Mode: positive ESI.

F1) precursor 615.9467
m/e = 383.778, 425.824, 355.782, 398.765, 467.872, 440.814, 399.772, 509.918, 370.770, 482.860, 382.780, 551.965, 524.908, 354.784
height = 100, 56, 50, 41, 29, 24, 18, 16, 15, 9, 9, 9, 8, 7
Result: Reads as inorganic or metal-containing ion. It comes off at 56.3 min.

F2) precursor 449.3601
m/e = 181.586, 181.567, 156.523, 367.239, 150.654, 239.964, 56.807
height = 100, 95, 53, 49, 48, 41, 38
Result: The ion is C26H50NaO4+. Another ion of the same compound would help confirm this. Some main peaks are unassigned, so the spectrum may be mixed. It comes off at 56.6 min.

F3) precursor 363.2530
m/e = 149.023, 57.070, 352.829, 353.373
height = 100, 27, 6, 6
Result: [M+H]+ of C22H34O4; a weak lead is Diheptyl phthalate, CCCCCCCOC(=O)c1ccccc1C(=O)OCCCCCCC or something close to it. Class: Benzene and substituted derivatives. It comes off at 56.4 min.
Annotated peaks: m/z 57.070 C4H9+; m/z 149.023 C8H5O3+
Chance of each structure for C22H34O4 [M+H]+: Diheptyl phthalate, CCCCCCCOC(=O)c1ccccc1C(=O)OCCCCCCC 0.41; Diisoheptyl phthalate, CC(C)CCCCOC(=O)c1ccccc1C(=O)OCCCCC(C)C 0.14; 2-tetradecoxycarbonylbenzoic acid, CCCCCCCCCCCCCCOC(=O)c1ccccc1C(=O)O 0.05; Hexyl octyl phthalate, CCCCCCCCOC(=O)c1ccccc1C(=O)OCCCCCC 0.04; 2-(12-methyltridecoxycarbonyl)benzoic acid, CC(C)CCCCCCCCCCCOC(=O)c1ccccc1C(=O)O 0.04; something else 0.32

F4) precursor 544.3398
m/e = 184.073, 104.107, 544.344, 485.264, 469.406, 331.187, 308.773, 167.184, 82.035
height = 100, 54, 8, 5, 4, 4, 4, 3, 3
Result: Likely the lipid LPC 20:4 (C28H50NO7P, [M+H]+). It comes off at 56.6 min.
Annotated peaks: m/z 104.107 C5H14NO+; m/z 184.073 C5H15NO4P+; m/z 485.264 C25H42O7P+ (loss of C3H9N); m/z 544.344 precursor

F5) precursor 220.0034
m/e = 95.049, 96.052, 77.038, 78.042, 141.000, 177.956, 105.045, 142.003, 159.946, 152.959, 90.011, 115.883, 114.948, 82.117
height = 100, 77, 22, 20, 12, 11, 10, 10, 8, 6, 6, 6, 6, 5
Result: Neutral losses: C3H6 to 177.956. No formula scored well. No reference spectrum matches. It comes off at 56.3 min.

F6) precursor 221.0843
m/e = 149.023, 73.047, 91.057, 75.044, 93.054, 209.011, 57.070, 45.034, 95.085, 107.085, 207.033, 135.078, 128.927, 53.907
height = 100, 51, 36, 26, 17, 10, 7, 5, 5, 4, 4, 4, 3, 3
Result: Small ions: 95.085 C7H11+, 93.054 C3H9O3+, 75.044 C3H7O2+, 57.070 C4H9+, 45.034 C2H5O+. No formula scored well. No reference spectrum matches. It comes off at 56.2 min.

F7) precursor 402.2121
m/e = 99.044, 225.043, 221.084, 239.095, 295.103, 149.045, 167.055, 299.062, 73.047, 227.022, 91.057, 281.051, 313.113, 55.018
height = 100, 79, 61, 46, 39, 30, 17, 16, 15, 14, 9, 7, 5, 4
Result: Reads as siloxane background ion. It comes off at 56.3 min.

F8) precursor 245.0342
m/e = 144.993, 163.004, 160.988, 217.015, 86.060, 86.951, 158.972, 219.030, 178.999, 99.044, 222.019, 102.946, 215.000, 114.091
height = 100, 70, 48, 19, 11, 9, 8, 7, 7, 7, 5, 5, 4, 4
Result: Candidate ion formulas, none certain: C7H9N4O4S+ (75% of fragment height). Top candidate: [M+H]+ of C7H8N4O4S. If C7H9N4O4S+: fragment formulas: 99.044 C5H7O2+, 86.060 C4H8NO+. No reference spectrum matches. It comes off at 56.9 min.

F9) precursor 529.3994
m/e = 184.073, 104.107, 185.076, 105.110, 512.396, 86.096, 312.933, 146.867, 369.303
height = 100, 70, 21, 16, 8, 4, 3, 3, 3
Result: Small ions: 104.107 C5H14NO+. Candidate ion formulas, none certain: C32H53N2O4+ (63% of fragment height). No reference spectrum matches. It comes off at 56.5 min.

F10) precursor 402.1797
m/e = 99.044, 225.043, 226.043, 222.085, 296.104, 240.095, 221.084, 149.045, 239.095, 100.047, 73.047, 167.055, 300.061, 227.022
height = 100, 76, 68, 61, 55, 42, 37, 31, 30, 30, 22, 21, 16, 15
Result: Small ions: 99.044 C5H7O2+. No formula scored well. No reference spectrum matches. It comes off at 56.6 min.

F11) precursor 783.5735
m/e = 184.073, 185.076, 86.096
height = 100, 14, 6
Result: Tentatively the lipid PC 36:4 (C44H80NO8P, [M+H]+). What was isolated is the M+1 isotope of that ion. It comes off at 56.4 min.

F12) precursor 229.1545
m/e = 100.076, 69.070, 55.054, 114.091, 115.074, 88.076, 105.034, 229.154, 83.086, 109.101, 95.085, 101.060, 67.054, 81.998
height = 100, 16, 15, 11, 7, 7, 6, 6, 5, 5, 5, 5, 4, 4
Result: Ion formula probably C11H21N2O3+. It comes off at 56.7 min.
Annotated peaks: m/z 55.054 C4H7+; m/z 67.054 C5H7+; m/z 69.070 C5H9+; m/z 83.086 C6H11+; m/z 88.076 C4H10NO+; m/z 95.085 C7H11+; m/z 100.076 C5H10NO+; m/z 101.060 C5H9O2+; m/z 105.034 C7H5O+; m/z 109.101 C8H13+; m/z 114.091 C6H12NO+; m/z 115.074 C6H11O2+; m/z 229.154 precursor

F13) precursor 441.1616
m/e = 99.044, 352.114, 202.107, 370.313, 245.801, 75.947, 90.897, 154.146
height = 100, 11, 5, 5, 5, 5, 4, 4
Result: Small ions: 99.044 C5H7O2+. Candidate ion formulas, none certain: C18H25N4O9+ (67% of fragment height). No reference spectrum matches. It comes off at 56.4 min.

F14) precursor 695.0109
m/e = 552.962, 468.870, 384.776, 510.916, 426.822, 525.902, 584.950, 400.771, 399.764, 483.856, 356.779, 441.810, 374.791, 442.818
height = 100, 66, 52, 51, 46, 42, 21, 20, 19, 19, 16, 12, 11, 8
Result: Reads as inorganic or metal-containing ion. It comes off at 56.3 min.

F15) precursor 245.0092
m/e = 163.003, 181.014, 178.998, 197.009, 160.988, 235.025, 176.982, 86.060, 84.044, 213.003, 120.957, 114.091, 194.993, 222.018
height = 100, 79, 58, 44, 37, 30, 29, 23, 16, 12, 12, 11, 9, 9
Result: No formula scored well. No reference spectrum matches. It comes off at 56.8 min.

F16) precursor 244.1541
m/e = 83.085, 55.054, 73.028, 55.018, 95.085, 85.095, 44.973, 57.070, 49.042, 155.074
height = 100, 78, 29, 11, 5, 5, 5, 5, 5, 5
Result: [M+NH4]+ of C12H18O4; a weak lead is 1,6-Bis(acryloyloxy)hexane, C=CC(=O)OCCCCCCOC(=O)C=C or something close to it. It comes off at 56.3 min.
Annotated peaks: m/z 55.018 C3H3O+; m/z 55.054 C4H7+; m/z 57.070 C4H9+; m/z 73.028 C3H5O2+; m/z 83.085 C6H11+; m/z 95.085 C7H11+
Chance of each structure for C12H18O4 [M+NH4]+: 1,6-Bis(acryloyloxy)hexane, C=CC(=O)OCCCCCCOC(=O)C=C 0.34; (3-methyl-5-prop-2-enoyloxypentyl) prop-2-enoate, C=CC(=O)OCCC(C)CCOC(=O)C=C 0.04; 5-prop-2-enoyloxyhexyl prop-2-enoate, C=CC(=O)OCCCCC(C)OC(=O)C=C 0.04; something else 0.58

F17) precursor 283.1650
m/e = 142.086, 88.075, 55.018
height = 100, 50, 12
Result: Ion formula probably C14H23N2O4+. It comes off at 56.9 min.
Annotated peaks: m/z 55.018 C3H3O+; m/z 88.075 C4H10NO+; m/z 142.086 C7H12NO2+

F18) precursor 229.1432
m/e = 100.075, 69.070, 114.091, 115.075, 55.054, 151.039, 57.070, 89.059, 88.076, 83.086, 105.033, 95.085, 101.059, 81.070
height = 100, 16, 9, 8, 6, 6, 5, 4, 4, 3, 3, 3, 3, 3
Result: Ion formula probably C12H21O4+. Another ion of the same compound would help confirm this. Some main peaks are unassigned, so the spectrum may be mixed. It comes off at 56.3 min.

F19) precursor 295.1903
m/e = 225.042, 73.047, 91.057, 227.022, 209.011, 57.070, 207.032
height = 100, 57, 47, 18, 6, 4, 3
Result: Reads as siloxane background ion. It comes off at 56.7 min.

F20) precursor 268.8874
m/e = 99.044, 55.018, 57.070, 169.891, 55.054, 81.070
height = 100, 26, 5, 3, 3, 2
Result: Small ions: 55.018 C3H3O+. No formula scored well. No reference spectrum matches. It comes off at 56.7 min.

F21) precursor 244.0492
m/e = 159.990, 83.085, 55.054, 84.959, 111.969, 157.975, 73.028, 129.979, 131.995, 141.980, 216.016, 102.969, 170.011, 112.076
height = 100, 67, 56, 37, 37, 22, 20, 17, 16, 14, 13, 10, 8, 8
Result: Neutral losses: C2H4 to 216.016. Small ions: 112.076 C6H10NO+, 83.085 C6H11+, 73.028 C3H5O2+, 55.054 C4H7+. No formula scored well. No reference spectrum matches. It comes off at 56.8 min.

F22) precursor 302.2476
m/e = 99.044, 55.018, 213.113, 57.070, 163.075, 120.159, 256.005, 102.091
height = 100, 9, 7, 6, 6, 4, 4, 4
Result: Small ions: 99.044 C5H7O2+, 57.070 C4H9+, 55.018 C3H3O+. No formula scored well. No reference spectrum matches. It comes off at 57.0 min.

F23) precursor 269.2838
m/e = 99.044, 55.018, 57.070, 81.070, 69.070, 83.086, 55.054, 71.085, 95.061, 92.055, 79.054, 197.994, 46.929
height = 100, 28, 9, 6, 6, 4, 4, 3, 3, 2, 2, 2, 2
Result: Ion formula probably C18H37O+. Some main peaks are unassigned, so the spectrum may be mixed. It comes off at 56.8 min.

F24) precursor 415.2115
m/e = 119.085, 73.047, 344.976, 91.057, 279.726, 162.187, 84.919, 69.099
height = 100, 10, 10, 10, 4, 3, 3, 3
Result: Ion formula probably C24H31O6+. It comes off at 56.3 min.
Annotated peaks: m/z 119.085 C9H11+
Chance of each structure: Schizandrin, COc1cc2c(c(OC)c1OC)-c1c(cc(OC)c(OC)c1OC)CC(C)(O)C(C)C2 as [M+H-H2O]+ 0.30; CCc1ccc(C2OC3COC(c4ccc(CC)cc4)OC3C(C(O)CO)O2)cc1 as [M+H]+ 0.06; Dimethyldibenzylidene sorbitol, Cc1ccc(C2OC3COC(c4ccc(C)c(C)c4)OC3C(C(O)CO)O2)cc1C as [M+H]+ 0.04; something else 0.60

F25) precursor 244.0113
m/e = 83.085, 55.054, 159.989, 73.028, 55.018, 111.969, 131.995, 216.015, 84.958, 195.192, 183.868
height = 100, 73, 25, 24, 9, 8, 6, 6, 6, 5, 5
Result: Small ions: 73.028 C3H5O2+, 55.018 C3H3O+. No formula scored well. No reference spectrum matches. It comes off at 56.6 min.

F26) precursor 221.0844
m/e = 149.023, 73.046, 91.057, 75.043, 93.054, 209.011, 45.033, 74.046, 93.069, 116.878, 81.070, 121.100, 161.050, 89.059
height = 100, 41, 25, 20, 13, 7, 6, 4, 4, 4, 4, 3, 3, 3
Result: Small ions: 93.054 C3H9O3+, 75.043 C3H7O2+, 45.033 C2H5O+. No formula scored well. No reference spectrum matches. It comes off at 56.8 min.

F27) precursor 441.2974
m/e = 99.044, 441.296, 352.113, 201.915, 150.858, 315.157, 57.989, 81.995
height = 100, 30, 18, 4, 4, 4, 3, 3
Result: Ion formula probably C26H42NaO4+. Another ion of the same compound would help confirm this. It comes off at 56.4 min.
Annotated peaks: m/z 99.044 C5H7O2+; m/z 441.296 precursor

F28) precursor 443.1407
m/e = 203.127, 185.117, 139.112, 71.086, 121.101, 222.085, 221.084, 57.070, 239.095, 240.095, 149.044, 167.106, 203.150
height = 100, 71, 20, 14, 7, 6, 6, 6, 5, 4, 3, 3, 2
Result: Small ions: 139.112 C9H15O+, 121.101 C9H13+, 71.086 C5H11+, 57.070 C4H9+. No formula scored well. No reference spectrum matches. It comes off at 56.9 min.

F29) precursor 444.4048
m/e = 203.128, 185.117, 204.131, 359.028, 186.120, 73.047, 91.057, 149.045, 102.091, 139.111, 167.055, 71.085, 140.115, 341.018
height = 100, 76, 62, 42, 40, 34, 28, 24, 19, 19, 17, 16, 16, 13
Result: Likely formula C26H50O4 ([M+NH4]+, ion C26H54NO4+). Some main peaks are unassigned, so the spectrum may be mixed. It comes off at 56.5 min.

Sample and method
Organism or sample type: Homo sapiens
Acquired on: Orbitrap Eclipse
Preparation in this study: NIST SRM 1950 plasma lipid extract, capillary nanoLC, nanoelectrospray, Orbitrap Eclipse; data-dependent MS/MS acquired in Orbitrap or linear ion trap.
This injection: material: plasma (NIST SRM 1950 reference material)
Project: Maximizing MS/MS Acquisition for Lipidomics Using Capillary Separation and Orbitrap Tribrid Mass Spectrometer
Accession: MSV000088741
